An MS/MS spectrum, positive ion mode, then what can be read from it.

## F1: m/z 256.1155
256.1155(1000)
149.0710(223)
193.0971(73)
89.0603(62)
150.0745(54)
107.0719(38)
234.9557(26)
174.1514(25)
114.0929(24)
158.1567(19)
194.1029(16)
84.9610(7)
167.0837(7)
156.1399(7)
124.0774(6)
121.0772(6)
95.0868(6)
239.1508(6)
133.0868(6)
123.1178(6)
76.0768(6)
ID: Composition C10H19NNaO5+; not identified further. Another ion of the same compound would help confirm this. It comes off at 1.0 min.

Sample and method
Organism: Homo sapiens
Mass spectrometer: Q Exactive
Preparation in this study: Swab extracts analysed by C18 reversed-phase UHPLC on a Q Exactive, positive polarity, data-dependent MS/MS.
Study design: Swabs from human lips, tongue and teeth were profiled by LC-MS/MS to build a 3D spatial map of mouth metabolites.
Method: C18 RP-UHPLC, Q Exactive, positive mode
Material: mouth swab
Title: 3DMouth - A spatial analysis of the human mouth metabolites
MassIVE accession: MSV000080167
